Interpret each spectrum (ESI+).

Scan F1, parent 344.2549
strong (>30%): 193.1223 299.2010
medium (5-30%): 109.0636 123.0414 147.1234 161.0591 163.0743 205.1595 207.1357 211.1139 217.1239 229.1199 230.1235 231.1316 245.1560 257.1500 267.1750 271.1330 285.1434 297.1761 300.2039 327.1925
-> Composition C20H35NNaO2+; not identified further. Another ion of the same compound would help confirm this. RT 9.6 min.

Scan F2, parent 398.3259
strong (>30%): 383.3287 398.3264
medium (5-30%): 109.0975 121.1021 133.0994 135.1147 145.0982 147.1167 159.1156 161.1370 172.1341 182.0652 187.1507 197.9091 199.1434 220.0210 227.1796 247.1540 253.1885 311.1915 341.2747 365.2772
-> Best ion formula, uncertain: C23H44NO4+. Much of the strong signal is not assigned to this ion. RT 8.9 min.

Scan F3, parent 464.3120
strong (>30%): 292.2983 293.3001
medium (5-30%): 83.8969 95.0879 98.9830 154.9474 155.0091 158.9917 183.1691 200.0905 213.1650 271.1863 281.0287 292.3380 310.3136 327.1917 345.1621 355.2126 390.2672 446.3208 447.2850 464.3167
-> Best ion formula, uncertain: C23H47NO6P+. (p = 0.56). RT 9.6 min.
Fragment ions: 98.9830 H4O4P+; 155.0091 C3H8O5P+; 292.2983 C20H38N+; 327.1917 C14H32O6P+; 447.2850 C23H44O6P+

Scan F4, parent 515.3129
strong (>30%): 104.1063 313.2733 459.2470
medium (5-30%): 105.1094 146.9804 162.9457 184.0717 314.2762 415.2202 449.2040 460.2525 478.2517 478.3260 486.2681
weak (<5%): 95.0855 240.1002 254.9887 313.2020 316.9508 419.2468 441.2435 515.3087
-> Precursor loses C4H8 to 459.2470. Low-mass fragments fit 104.1063 C5H14NO+. Commonly read as 104.1063 (choline), though other structures fit. No formula scored well. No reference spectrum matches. RT 9.1 min.

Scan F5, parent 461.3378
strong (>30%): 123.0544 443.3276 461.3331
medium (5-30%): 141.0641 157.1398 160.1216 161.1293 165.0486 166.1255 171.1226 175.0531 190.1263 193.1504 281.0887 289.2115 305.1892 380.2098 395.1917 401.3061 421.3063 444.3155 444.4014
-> Composition C27H45N2O4+; not identified further. A better scan would help confirm this. RT 9.0 min.

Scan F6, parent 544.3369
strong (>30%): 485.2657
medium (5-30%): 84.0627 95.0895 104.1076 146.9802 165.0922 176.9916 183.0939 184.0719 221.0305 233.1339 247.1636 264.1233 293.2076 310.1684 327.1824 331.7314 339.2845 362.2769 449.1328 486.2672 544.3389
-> Best ion formula, uncertain: C26H52NNaO7P+. A better scan would help confirm this. RT 9.4 min.

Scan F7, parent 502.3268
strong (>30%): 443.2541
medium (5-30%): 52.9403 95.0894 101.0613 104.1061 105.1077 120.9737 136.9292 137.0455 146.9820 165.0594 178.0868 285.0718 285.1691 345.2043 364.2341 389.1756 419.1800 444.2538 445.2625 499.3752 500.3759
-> Composition C24H50NNaO6P+; not identified further. A better scan would help confirm this. RT 9.4 min.

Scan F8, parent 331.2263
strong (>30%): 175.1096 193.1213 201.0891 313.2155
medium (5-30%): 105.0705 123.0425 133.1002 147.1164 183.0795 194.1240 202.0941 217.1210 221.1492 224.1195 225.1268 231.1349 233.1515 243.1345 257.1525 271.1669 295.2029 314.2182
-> Tentatively 11-Hydroxy-THC, CCCCCc1cc(O)c2c(c1)OC(C)(C)C1CCC(CO)=CC21 or a related isomer (C21H30O3, [M+H]+). (p = 0.67). RT 9.3 min.
Candidates for C21H30O3 [M+H]+, with the chance of each: 11-Hydroxy-THC, CCCCCc1cc(O)c2c(c1)OC(C)(C)C1CCC(CO)=CC21 (0.36); 7-Hydroxycannabidiol, C=C(C)C1CCC(CO)=CC1c1c(O)cc(CCCCC)cc1O (0.18); 8-Hydroxy-delta-9-THC, CCCCCc1cc(O)c2c(c1)OC(C)(C)C1CC(O)C(C)=CC21 (0.11); 6beta-hydroxycannabidiol, C=C(C)C1CC(O)C(C)=CC1c1c(O)cc(CCCCC)cc1O (0.09); CCCCCc1cc(O)c2c(c1)OC(C)(C)C1CC=C(C)C(O)C21 (0.04); something else (0.22)
Fragment ions: 123.0425 C7H7O2+; 133.1002 C10H13+; 147.1164 C11H15+; 175.1096 C12H15O+; 193.1213 C12H17O2+; 201.0891 C13H13O2+; 217.1210 C14H17O2+; 233.1515 C15H21O2+; 257.1525 C17H21O2+; 271.1669 C18H23O2+; 295.2029 C21H27O+; 313.2155 C21H29O2+

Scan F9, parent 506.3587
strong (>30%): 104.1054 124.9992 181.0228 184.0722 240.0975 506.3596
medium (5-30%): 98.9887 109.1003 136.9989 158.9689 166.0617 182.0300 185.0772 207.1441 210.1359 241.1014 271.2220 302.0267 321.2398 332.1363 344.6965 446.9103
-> Probably LPC O-18:2, C26H52NO6P, as [M+H]+. (p = 0.88). RT 9.7 min.
Fragment ions: 104.1054 C5H14NO+; 109.1003 C8H13+; 124.9992 C2H6O4P+; 136.9989 C3H6O4P+; 166.0617 C5H13NO3P+; 184.0722 C5H15NO4P+; 240.0975 C8H19NO5P+; 506.3596 precursor

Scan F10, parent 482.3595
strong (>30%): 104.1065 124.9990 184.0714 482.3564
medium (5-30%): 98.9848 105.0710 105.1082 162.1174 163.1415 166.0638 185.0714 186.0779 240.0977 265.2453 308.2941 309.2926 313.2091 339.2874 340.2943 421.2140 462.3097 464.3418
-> Probably LPC O-16:0, C24H52NO6P, as [M+H]+. (p = 0.71). RT 9.3 min.
Fragment ions: 104.1065 C5H14NO+; 124.9990 C2H6O4P+; 184.0714 C5H15NO4P+; 240.0977 C8H19NO5P+; 339.2874 C21H39O3+; 482.3564 precursor

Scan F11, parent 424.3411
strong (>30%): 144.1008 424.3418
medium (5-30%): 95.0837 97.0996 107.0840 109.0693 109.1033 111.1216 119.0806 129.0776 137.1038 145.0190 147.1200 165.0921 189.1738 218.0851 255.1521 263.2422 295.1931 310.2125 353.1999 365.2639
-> Best ion formula, uncertain: C25H46NO4+. RT 9.2 min.

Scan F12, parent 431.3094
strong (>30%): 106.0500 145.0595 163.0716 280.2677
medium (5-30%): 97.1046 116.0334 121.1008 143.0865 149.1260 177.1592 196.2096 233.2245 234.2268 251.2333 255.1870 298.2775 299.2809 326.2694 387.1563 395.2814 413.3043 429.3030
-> Best ion formula, uncertain: C22H43N2O6+. A better scan would help confirm this. RT 9.2 min.

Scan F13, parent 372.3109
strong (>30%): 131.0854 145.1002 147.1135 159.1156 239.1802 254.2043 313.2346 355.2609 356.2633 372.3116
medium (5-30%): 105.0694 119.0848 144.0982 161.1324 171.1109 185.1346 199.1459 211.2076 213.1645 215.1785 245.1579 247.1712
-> Composition C21H42NO4+; not identified further. A better scan would help confirm this. Much of the strong signal is not assigned to this ion. RT 8.6 min.

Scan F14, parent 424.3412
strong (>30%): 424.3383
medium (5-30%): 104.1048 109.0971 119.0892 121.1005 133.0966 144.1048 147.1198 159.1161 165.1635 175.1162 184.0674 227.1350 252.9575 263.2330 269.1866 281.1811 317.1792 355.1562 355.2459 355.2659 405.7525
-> Best ion formula, uncertain: C25H46NO4+. Much of the strong signal is not assigned to this ion. RT 9.3 min.

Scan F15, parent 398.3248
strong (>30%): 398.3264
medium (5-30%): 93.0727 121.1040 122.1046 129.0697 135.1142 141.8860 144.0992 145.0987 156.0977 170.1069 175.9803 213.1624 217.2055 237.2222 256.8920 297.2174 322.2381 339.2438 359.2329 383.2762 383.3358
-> Best ion formula, uncertain: C23H44NO4+. A better scan would help confirm this. Much of the strong signal is not assigned to this ion. RT 8.9 min.

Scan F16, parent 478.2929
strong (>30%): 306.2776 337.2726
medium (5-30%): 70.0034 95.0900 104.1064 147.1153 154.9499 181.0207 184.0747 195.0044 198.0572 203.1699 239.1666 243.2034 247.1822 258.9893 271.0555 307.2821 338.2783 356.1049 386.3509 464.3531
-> Best ion formula, uncertain: C23H45NO7P+. Likely class: Glycerophospholipids. (p = 0.78). RT 8.8 min.
Fragment ions: 104.1064 C5H14NO+; 147.1153 C11H15+; 184.0747 C12H10NO+; 195.0044 C5H8O6P+; 306.2776 C20H36NO+; 337.2726 C21H37O3+

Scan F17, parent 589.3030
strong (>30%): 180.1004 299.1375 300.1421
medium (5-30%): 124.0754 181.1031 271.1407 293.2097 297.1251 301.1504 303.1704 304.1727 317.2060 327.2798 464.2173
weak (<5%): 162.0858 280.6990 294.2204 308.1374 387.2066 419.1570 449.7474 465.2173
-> Tentatively C=CC1=C(C)C(Cc2[nH]c(Cc3[nH]c(C=C4NC(=O)C(C)=C4CC)c(C)c3CCC(=O)O)c(CCC(=O)O)c2C)NC1=O or a related isomer (C33H40N4O6, [M+H]+). (p = 0.50). RT 9.5 min.
Fragment ions: 124.0754 C7H10NO+; 162.0858 C5H12N3O3+; 180.1004 C10H14NO2+; 293.2097 C18H29O3+; 294.2204 C21H28N+; 297.1251 C22H17O+; 299.1375 C17H19N2O3+; 303.1704 C17H23N2O3+; 304.1727 C14H26NO6+; 308.1374 C18H18N3O2+; 317.2060 C15H29N2O5+; 327.2798 C22H35N2+; 419.1570 C24H23N2O5+; 465.2173 C30H29N2O3+

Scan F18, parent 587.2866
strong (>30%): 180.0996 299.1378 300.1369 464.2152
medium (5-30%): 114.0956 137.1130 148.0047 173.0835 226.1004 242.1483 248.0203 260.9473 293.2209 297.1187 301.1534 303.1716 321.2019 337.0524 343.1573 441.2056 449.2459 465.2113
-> Best ion formula, uncertain: C33H39N4O6+. Likely class: Tetrapyrroles and derivatives. (p = 0.53). RT 9.6 min.
Fragment ions: 180.0996 C8H12N4O+•; 242.1483 C11H20N3O3+; 293.2209 C17H29N2O2+; 297.1187 C12H17N4O5+; 299.1378 C17H19N2O3+; 300.1369 C21H18NO+; 301.1534 C17H21N2O3+; 303.1716 C22H23O+; 321.2019 C14H29N2O6+; 343.1573 C14H23N4O6+; 464.2152 C26H30N3O5+; 465.2113 C25H29N4O5+

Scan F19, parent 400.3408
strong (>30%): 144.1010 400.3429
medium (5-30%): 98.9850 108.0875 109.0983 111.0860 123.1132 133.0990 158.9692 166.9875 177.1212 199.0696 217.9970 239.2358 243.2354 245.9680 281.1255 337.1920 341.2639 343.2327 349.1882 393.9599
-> Composition C23H46NO4+; not identified further. RT 9.6 min.

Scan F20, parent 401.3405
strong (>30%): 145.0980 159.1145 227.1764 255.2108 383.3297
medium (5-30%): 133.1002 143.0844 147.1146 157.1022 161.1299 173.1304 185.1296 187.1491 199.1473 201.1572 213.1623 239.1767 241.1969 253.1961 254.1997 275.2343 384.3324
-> Composition C27H45O2+; not identified further. A better scan would help confirm this. RT 8.7 min.

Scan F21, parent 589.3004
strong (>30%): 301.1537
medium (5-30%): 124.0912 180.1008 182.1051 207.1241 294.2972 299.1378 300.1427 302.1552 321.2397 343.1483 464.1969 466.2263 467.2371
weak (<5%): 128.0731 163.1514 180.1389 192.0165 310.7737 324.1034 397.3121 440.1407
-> Best ion formula, uncertain: C33H41N4O6+. Likely class: Tetrapyrroles and derivatives. (p = 0.52). RT 9.7 min.
Candidates for C33H40N4O6 [M+H]+, with the chance of each: CCC1=C(C)C(=Cc2[nH]c(Cc3[nH]c(C=C4NC(=O)C(C)=C4CC)c(C)c3CCC(=O)O)c(CCC(=O)O)c2C)NC1=O (0.39); something else (0.61)
Fragment ions: 180.1008 C10H14NO2+; 299.1378 C17H19N2O3+; 301.1537 C17H21N2O3+; 321.2397 C20H33O3+; 467.2371 C28H35O6+

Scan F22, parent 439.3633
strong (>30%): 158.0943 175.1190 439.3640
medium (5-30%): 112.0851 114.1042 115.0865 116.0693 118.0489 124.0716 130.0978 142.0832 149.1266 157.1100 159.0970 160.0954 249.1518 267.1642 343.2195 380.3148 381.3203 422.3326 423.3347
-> Probably FA 18:1 amide of arginine, C24H46N4O3, as [M+H]+. RT 9.0 min.

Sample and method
Organisms in the study include: Homo sapiens, Rattus norvegicus
Mass spectrometer: maXis
Preparation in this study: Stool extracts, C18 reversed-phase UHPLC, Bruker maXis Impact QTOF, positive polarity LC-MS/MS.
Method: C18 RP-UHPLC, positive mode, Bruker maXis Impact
Material: stool
Study: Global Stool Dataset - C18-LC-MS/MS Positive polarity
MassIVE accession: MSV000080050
